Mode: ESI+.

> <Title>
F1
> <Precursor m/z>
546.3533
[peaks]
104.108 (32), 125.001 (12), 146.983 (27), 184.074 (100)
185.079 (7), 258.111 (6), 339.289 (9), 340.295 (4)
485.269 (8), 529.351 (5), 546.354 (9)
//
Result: A weak lead: LPC 20:3, C28H52NO7P, [M+H]+. (p = 0.69). Observed at 3.6 min.
Peaks: 546.354 = precursor | 339.289 = C21H39O3+ | 258.111 = C8H21NO6P+ | 184.074 = C5H15NO4P+ | 125.001 = C2H6O4P+ | 104.108 = C5H14NO+

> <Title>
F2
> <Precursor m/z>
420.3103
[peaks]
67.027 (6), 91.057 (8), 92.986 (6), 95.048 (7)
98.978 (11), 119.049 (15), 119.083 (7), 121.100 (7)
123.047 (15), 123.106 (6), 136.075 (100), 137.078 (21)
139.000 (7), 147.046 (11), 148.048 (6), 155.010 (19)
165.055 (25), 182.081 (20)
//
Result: Likely Tyr-C16:0, CCCCCCCCCCCCCCCC(=O)NC(Cc1ccc(O)cc1)C(=O)O or a close isomer (C25H41NO4, [M+H]+). Class: Carboxylic acids and derivatives. (p = 0.76). Observed at 4.9 min.
Peaks: 182.081 = C9H12NO3+ | 165.055 = C9H9O3+ | 136.075 = C8H10NO+ | 119.049 = C8H7O+
Candidates for C25H41NO4 [M+H]+, with the chance of each: 44% Tyr-C16:0, CCCCCCCCCCCCCCCC(=O)NC(Cc1ccc(O)cc1)C(=O)O | 3% ethyl 3-(4-hydroxyphenyl)-2-(tetradecanoylamino)propanoate, CCCCCCCCCCCCCC(=O)NC(Cc1ccc(O)cc1)C(=O)OCC | 53% none of these

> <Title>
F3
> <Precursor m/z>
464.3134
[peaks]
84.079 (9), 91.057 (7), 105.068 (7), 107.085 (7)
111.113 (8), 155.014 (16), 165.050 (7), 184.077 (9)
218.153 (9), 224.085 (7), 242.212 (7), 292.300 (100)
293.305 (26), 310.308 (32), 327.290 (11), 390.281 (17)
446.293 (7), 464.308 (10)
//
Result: Likely the lipid LPE O-18:2 (C23H46NO6P, [M+H]+). (p = 0.76). Observed at 3.9 min.
Peaks: 390.281 = C20H41NO4P+ loss of C3H6O2 | 327.290 = C20H39O3+ loss of C3H8NO3P | 292.300 = C20H38N+ loss of C3H9O6P | 242.212 = C14H28NO2+ | 218.153 = C14H20NO+ | 184.077 = C12H10NO+ | 107.085 = C8H11+

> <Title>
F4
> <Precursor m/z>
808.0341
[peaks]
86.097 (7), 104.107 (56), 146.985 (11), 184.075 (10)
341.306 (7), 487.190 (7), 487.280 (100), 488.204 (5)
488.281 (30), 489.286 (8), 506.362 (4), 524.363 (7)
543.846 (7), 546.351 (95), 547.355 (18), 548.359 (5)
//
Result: Low-mass fragments fit 104.107 C5H14NO+, 86.097 C5H12N+. Often a marker: 104.107 (choline); isomers are possible. Formula: undetermined. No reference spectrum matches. Observed at 4.3 min.

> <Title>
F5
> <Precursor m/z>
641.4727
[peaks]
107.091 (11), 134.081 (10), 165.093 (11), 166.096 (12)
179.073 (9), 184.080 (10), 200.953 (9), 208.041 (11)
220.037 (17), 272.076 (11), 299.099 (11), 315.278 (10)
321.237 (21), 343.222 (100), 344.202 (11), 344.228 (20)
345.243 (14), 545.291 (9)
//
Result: Low-mass fragments fit 165.093 C10H13O2+, 134.081 C5H12NO3+. Formula: undetermined. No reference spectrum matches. Observed at 4.8 min.

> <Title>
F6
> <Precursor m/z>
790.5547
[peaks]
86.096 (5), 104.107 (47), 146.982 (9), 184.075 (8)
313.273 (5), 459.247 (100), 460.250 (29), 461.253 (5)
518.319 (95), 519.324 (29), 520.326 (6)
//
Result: Ion formula probably C42H81NO10P+. This scan alone may not settle the call. Observed at 3.7 min.

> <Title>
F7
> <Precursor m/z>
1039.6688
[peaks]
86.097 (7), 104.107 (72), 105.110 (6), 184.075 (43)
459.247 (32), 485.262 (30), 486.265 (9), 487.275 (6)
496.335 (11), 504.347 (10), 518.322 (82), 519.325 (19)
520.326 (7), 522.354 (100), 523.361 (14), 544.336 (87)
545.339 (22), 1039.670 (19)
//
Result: Ion formula probably C52H101N2O14P2+. Another ion of the same compound would help confirm this. (p = 0.70). Observed at 3.8 min.
Peaks: 1039.670 = precursor | 104.107 = C5H14NO+ | 86.097 = C5H12N+

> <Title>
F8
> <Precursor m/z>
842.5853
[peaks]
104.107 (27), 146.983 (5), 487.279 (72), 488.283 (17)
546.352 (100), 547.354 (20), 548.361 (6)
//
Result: Ion formula probably C46H85NO10P+. This scan alone may not settle the call. (p = 0.68). Observed at 4.2 min.
Peaks: 146.983 = C4H4O4P+ | 104.107 = C5H14NO+

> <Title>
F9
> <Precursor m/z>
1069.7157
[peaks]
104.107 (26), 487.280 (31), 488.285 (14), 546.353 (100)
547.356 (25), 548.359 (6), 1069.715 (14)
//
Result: Composition C52H108N2NaO14P2+; not identified further. Some main peaks are unassigned, so the spectrum may be mixed. Observed at 4.3 min.

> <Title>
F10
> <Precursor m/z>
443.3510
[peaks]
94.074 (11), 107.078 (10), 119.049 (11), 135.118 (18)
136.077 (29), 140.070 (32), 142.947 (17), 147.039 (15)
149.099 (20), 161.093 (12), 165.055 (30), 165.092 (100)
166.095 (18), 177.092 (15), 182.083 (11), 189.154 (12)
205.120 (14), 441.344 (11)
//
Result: Composition C29H47O3+; not identified further. Some main peaks are unassigned, so the spectrum may be mixed. Observed at 4.6 min.

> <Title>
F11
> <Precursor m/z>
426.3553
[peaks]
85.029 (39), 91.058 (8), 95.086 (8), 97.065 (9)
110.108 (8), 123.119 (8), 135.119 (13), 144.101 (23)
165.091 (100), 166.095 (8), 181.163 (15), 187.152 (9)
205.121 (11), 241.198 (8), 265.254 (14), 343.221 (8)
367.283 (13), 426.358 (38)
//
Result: Composition C25H48NO4+; not identified further. Class: Fatty Acyls. This scan alone may not settle the call. (p = 0.93). Observed at 4.6 min.
Peaks: 426.358 = precursor | 367.283 = C22H39O4+ loss of C3H9N | 265.254 = C18H33O+ loss of C7H15NO3 | 205.121 = C13H17O2+ | 165.091 = C10H13O2+ | 144.101 = C7H14NO2+ | 97.065 = C6H9O+ | 95.086 = C7H11+ | 85.029 = C4H5O2+

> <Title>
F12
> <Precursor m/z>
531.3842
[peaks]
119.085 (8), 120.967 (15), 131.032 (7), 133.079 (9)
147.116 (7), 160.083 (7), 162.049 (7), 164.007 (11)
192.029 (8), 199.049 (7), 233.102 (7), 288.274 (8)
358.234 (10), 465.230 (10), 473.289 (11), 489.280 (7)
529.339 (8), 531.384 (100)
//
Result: Ion formula probably C27H56NaO8+. Another ion of the same compound would help confirm this. Observed at 4.9 min.

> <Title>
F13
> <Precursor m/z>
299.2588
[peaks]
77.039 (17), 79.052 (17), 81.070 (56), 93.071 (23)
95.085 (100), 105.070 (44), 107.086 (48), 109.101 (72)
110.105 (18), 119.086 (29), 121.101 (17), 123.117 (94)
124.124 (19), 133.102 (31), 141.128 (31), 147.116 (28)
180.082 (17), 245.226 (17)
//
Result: Tentatively 10-Oxooctadecanoic acid, CCCCCCCCC(=O)CCCCCCCCC(=O)O (C18H34O3, [M+H]+). Class: Fatty Acyls. (p = 0.61). Observed at 4.7 min.
Peaks: 245.226 = C18H29+ loss of 3 H2O | 147.116 = C11H15+ loss of C7H20O3 | 141.128 = C9H17O+ loss of C9H18O2 | 133.102 = C10H13+ loss of C8H22O3 | 123.117 = C9H15+ loss of C9H20O3 | 121.101 = C9H13+ loss of C9H22O3 | 119.086 = C9H11+ loss of C9H24O3 | 109.101 = C8H13+ loss of C10H22O3 | 107.086 = C8H11+ loss of C10H24O3 | 105.070 = C8H9+ loss of C10H26O3 | 95.085 = C7H11+ | 93.071 = C7H9+ | 81.070 = C6H9+ | 77.039 = C6H5+
Candidates for C18H34O3 [M+H]+, with the chance of each: 61% 10-Oxooctadecanoic acid, CCCCCCCCC(=O)CCCCCCCCC(=O)O | 39% none of these

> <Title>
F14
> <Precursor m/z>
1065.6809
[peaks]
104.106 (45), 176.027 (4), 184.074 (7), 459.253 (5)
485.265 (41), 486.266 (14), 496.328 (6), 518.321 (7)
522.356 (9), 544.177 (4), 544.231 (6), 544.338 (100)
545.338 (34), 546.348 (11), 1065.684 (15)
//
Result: Composition C52H104N2NaO14P2+; not identified further. Some main peaks are unassigned, so the spectrum may be mixed. Observed at 3.8 min.

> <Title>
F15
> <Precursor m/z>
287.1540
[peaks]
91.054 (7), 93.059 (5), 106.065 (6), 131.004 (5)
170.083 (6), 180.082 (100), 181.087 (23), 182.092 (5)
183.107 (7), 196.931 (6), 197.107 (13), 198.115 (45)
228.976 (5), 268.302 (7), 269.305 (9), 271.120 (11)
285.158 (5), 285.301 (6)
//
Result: Ion formula probably C20H19N2+. This scan alone may not settle the call. (p = 0.71). Observed at 4.4 min.
Peaks: 197.107 = C13H13N2+ loss of C7H6 | 180.082 = C13H10N+ loss of C7H9N | 106.065 = C7H8N+ loss of C13H11N | 91.054 = C7H7+ loss of C13H12N2

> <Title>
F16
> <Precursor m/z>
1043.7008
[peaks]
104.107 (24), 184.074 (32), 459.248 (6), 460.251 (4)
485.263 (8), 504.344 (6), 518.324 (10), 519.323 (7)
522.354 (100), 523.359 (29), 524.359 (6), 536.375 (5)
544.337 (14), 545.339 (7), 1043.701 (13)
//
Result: Composition C52H105N2O14P2+; not identified further. Some main peaks are unassigned, so the spectrum may be mixed. Observed at 3.8 min.

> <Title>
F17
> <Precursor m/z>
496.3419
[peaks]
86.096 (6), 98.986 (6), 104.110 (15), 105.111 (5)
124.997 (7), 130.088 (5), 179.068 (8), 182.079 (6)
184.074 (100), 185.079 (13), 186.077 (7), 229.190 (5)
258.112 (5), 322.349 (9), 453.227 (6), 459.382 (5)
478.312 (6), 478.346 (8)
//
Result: Ion formula probably C24H51NO7P+. Class: Glycerophospholipids. (p = 0.86). Observed at 5.1 min.
Peaks: 322.349 = C22H44N+ loss of C2H7O7P | 184.074 = C5H15NO4P+ | 130.088 = C6H12NO2+ | 86.096 = C5H12N+

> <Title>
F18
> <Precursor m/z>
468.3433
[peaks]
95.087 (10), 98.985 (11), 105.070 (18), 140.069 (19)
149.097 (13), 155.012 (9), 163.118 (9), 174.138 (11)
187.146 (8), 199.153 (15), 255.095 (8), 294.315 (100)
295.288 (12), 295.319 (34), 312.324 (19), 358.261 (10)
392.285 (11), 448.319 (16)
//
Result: Composition C23H51NO6P+; not identified further. This scan alone may not settle the call. (p = 0.92). Observed at 4.4 min.
Peaks: 294.315 = C20H40N+ loss of C3H11O6P | 149.097 = C10H13O+ | 105.070 = C8H9+ | 98.985 = H4O4P+

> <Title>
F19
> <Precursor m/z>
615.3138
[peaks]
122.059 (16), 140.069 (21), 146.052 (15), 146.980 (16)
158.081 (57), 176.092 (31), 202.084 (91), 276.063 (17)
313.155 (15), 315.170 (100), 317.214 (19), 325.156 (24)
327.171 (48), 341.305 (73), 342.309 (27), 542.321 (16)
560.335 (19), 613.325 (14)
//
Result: Ion C33H44N4NaO6+, likely [M+Na]+ of C33H44N4O6; structure open. Class: Tetrapyrroles and derivatives. This scan alone may not settle the call. (p = 0.86). Observed at 4.1 min.
Peaks: 176.092 = C7H14NO4+ | 158.081 = C7H12NO3+ | 146.980 = C4N2NaO3+ | 140.069 = C5H11NNaO2+
Candidates for C33H44N4O6 [M+Na]+, with the chance of each: 45% Urobilinogen, CCC1=C(C)C(Cc2[nH]c(Cc3[nH]c(CC4NC(=O)C(C)=C4CC)c(C)c3CCC(=O)O)c(CCC(=O)O)c2C)NC1=O | 13% CCC1=C(C)C(Cc2[nH]c(Cc3[nH]c(CC4NC(=O)C(CC)=C4C)c(C)c3CCC(=O)O)c(CCC(=O)O)c2C)NC1=O | 42% none of these

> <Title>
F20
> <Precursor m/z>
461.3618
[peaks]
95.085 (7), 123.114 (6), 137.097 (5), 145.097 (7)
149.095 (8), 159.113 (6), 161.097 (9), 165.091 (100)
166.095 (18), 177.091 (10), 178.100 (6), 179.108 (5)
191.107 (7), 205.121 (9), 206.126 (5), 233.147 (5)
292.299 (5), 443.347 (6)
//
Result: Ion C29H49O4+, likely [M+H]+ of C29H48O4; structure open. Class: Prenol lipids. (p = 0.79). Observed at 4.6 min.
Peaks: 191.107 = C12H15O2+ | 179.108 = C11H15O2+ | 177.091 = C11H13O2+ | 165.091 = C10H13O2+ | 161.097 = C11H13O+ | 149.095 = C10H13O+ | 137.097 = C9H13O+ | 95.085 = C7H11+
Candidates for C29H48O4 [M+H]+, with the chance of each: 23% 13'-carboxy-alpha-tocopherol, Cc1c(C)c2c(c(C)c1O)CCC(C)(CCCC(C)CCCC(C)CCCC(C)C(=O)O)O2 | 77% none of these

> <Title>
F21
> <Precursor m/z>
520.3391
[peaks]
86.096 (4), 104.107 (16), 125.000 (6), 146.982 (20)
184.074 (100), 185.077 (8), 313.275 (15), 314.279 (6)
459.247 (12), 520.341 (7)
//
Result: A weak lead: LPC 18:2, C26H50NO7P, [M+H]+. (p = 0.54). Observed at 3.5 min.
Peaks: 520.341 = precursor | 313.275 = C19H37O3+ | 184.074 = C5H15NO4P+ | 125.000 = C2H6O4P+ | 104.107 = C5H14NO+ | 86.096 = C5H12N+

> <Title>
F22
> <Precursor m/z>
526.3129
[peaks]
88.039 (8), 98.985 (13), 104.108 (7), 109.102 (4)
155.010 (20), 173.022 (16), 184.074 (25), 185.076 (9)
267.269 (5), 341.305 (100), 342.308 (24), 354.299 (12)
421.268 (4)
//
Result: A weak lead: LPS 18:0, C24H48NO9P, [M+H]+. (p = 0.56). Observed at 4.0 min.
Peaks: 354.299 = C21H40NO3+ loss of C3H9O6P | 341.305 = C21H41O3+ loss of C3H8NO6P | 267.269 = C18H35O+ | 184.074 = C5H15NO4P+ | 173.022 = C3H10O6P+ | 155.010 = C3H8O5P+ | 109.102 = C8H13+ | 104.108 = C5H14NO+ | 98.985 = H4O4P+ | 88.039 = C3H6NO2+

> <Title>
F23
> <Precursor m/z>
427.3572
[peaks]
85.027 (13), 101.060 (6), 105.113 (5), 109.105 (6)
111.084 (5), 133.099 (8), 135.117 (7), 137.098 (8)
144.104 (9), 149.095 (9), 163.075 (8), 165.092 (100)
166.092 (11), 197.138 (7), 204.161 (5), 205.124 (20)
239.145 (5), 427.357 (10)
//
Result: Ion C29H47O2+, likely [M+H]+ of C29H46O2; structure open. Class: Prenol lipids. (p = 0.70). Observed at 4.6 min.
Peaks: 427.357 = precursor | 205.124 = C13H17O2+ | 165.092 = C10H13O2+ | 163.075 = C10H11O2+ | 149.095 = C10H13O+ | 135.117 = C10H15+ | 101.060 = C5H9O2+
Candidates for C29H46O2 [M+H]+, with the chance of each: 12% CC(C)=CCCC(C)=CCCC(C)CCCC1(C)CCc2c(C)c(O)c(C)c(C)c2O1 | 4% Cc1c(C)c2c(c(C)c1O)CCC(C)(CCCC(C)CC=CC(C)C=CCC(C)C)O2 | 3% CC(C)=CCCC(C)CCCC(C)=CCCC1(C)CCc2c(C)c(O)c(C)c(C)c2O1 (in silico) | 81% none of these

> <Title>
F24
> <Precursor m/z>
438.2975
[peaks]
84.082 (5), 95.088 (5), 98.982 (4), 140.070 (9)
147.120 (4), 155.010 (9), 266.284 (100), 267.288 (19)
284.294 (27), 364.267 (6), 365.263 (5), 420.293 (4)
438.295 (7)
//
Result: Likely the lipid LPE O-16:1 (C21H44NO6P, [M+H]+). This scan alone may not settle the call. (p = 0.71). Observed at 3.7 min.
Peaks: 438.295 = precursor | 284.294 = C18H38NO+ loss of C3H7O5P | 266.284 = C18H36N+ loss of C3H9O6P | 155.010 = C3H8O5P+ | 84.082 = C5H10N+

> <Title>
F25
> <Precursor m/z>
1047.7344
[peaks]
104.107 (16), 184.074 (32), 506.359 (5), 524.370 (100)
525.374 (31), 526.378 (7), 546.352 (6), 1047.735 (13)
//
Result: Composition C52H109N2O14P2+; not identified further. Some main peaks are unassigned, so the spectrum may be mixed. Observed at 4.2 min.

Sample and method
Species: Mus musculus
Mass spectrometer: impact
Material: feces
Genotype: ApoE knockout
Data set: ApoE-Knockout Mice Hypoxia Antibiotics
Accession: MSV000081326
